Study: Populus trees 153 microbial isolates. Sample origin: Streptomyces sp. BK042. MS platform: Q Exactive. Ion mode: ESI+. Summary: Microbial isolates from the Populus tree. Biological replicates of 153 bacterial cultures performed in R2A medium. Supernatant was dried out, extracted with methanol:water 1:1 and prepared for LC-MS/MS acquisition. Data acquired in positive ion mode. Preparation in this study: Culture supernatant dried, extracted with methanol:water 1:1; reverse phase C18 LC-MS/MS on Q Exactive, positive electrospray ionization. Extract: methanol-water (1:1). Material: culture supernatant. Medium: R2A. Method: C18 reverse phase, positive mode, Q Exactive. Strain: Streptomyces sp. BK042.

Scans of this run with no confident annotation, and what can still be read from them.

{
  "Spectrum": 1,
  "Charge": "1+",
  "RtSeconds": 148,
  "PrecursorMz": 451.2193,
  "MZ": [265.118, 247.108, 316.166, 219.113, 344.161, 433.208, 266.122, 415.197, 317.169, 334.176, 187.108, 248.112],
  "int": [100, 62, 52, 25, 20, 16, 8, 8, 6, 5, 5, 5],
  "label": ["C13H17N2O4+", "C13H15N2O3+", "C17H22N3O3+", "C12H15N2O2+", "C18H22N3O4+", "C21H29N4O6+", "", "C21H27N4O5+", "", "C17H24N3O4+", "C8H15N2O3+", ""]
}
Best ion formula, uncertain: C21H31N4O7+. (p = 0.84)

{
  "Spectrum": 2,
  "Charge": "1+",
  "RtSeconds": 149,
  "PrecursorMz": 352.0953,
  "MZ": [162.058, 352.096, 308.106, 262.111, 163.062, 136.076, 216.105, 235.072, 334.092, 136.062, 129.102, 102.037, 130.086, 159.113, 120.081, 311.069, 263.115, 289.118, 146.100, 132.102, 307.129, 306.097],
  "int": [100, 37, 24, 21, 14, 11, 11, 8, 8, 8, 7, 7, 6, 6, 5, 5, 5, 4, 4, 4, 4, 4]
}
Neutral losses: CO2 to 308.106. Low-mass fragments fit 136.076 C8H10NO+, 136.062 C5H6N5+, 130.086 C6H12NO2+, 129.102 C6H13N2O+, 120.081 C8H10N+.

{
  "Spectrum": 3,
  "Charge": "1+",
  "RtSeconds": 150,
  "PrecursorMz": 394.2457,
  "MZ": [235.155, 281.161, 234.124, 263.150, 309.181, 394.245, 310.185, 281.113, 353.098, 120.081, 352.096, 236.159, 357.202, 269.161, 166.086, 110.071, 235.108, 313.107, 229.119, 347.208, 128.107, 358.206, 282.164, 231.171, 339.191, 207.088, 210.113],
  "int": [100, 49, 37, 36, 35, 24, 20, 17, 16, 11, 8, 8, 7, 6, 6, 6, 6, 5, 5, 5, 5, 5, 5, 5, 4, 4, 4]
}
Ranked ion formulas (unconfirmed): C19H32N5O4+ 0.51. The first would be C19H31N5O4 as [M+H]+. If C19H32N5O4+: main product ions: 347.208 C18H27N4O3+, 309.181 C16H25N2O4+, 281.161 C13H21N4O3+, 269.161 C12H21N4O3+, 263.150 C13H19N4O2+, 235.155 C12H19N4O+, 235.108 C12H15N2O3+, 234.124 C12H16N3O2+, 231.171 C11H23N2O3+, 229.119 C10H17N2O4+, 210.113 C11H16NO3+, 207.088 C9H11N4O2+, 166.086 C9H12NO2+, 128.107 C7H14NO+, 120.081 C8H10N+, 110.071 C5H8N3+.

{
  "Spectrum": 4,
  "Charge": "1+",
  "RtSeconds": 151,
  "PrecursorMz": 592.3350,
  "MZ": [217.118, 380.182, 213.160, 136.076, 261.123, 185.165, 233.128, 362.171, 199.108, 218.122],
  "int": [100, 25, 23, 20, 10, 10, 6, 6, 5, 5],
  "label": ["C9H17N2O4+", "C18H26N3O6+", "C11H21N2O2+", "C8H10NO+", "C14H17N2O3+", "C10H21N2O+", "C13H17N2O2+", "C18H24N3O5+", "C9H15N2O3+", ""]
}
Best ion formula, uncertain: C29H46N5O8+. (p = 0.81).
Possible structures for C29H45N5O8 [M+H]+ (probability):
- 0.14 CC(C)CC(NC(=O)C(N)C(C)C)C(=O)NC(Cc1ccc(O)cc1)C(=O)N1CCCC1C(=O)NC(C(=O)O)C(C)O (in silico)
- 0.04 CC(C)CC(NC(=O)C(N)Cc1ccc(O)cc1)C(=O)NC(C(=O)N1CCCC1C(=O)NC(C(=O)O)C(C)O)C(C)C (in silico)
- 0.82 not listed

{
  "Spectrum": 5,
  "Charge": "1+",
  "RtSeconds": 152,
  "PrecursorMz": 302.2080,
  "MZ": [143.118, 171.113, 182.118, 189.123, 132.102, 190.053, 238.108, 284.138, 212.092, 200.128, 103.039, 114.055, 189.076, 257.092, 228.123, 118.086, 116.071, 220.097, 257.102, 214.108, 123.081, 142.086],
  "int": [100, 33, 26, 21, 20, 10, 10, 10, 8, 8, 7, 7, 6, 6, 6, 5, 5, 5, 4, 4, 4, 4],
  "label": ["C7H15N2O+", "C8H15N2O2+", "C10H16NO2+", "C8H17N2O3+", "C6H14NO2+", "", "", "", "", "C10H18NO3+", "C4H7O3+", "C5H8NO2+", "", "", "C11H18NO4+", "C5H12NO2+", "C5H10NO2+", "", "", "C10H16NO4+", "C8H11O+", "C7H12NO2+"]
}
C14H28N3O4+; most likely C14H27N3O4 as [M+H]+. No structure assigned. (p = 0.78).
Possible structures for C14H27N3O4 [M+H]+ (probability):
- 0.09 Gly-Leu-Leu, CC(C)CC(NC(=O)C(CC(C)C)NC(=O)CN)C(=O)O
- 0.09 Gly-Ile-Leu, CCC(C)C(NC(=O)CN)C(=O)NC(CC(C)C)C(=O)O
- 0.08 Gly-Ile-Ile, CCC(C)C(NC(=O)C(NC(=O)CN)C(C)CC)C(=O)O
- 0.07 Gly-Leu-Ile, CCC(C)C(NC(=O)C(CC(C)C)NC(=O)CN)C(=O)O
- 0.04 Ala-Val-Leu, CC(C)CC(NC(=O)C(NC(=O)C(C)N)C(C)C)C(=O)O
- 0.63 not listed

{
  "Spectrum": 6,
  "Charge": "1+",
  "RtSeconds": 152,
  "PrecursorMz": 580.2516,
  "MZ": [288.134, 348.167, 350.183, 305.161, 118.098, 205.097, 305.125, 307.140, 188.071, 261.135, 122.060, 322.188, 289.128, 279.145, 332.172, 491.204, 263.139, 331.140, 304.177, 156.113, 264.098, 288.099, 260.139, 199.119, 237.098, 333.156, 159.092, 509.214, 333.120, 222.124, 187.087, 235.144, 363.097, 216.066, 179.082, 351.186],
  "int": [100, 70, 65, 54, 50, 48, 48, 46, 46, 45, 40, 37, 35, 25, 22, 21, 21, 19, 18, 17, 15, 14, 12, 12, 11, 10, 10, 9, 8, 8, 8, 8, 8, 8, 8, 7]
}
Low-mass fragments fit 159.092 C10H11N2+, 156.113 C7H14N3O+, 122.060 C7H8NO+, 118.098 C4H12N3O+.

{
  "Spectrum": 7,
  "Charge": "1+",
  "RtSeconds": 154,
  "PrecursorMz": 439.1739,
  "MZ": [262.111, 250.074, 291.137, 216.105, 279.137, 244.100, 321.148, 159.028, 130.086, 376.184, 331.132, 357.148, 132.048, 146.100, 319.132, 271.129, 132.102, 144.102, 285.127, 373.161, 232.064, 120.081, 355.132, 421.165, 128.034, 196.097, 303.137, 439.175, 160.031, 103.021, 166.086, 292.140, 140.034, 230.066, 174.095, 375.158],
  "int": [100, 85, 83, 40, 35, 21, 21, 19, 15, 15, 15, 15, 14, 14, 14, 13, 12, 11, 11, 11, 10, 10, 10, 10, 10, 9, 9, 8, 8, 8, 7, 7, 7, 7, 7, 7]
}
Ranked ion formulas (unconfirmed): C17H31N2O9S+ 0.12. Low-mass fragments fit 144.102 C7H14NO2+, 140.034 C6H6NO3+, 132.102 C6H14NO2+, 130.086 C6H12NO2+, 128.034 C5H6NO3+, 120.081 C8H10N+.

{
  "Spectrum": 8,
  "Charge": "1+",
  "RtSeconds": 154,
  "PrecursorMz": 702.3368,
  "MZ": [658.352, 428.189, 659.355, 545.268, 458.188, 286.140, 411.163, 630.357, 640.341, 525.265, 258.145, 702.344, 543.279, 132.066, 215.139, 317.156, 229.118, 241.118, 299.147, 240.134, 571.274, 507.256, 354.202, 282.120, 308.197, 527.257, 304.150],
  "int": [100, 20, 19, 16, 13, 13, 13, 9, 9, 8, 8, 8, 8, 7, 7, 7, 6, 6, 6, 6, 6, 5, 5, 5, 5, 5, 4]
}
Ranked ion formulas (unconfirmed): C40H52N3O4S2+ 0.10. Low-mass fragments fit 132.066 C5H10NO3+.
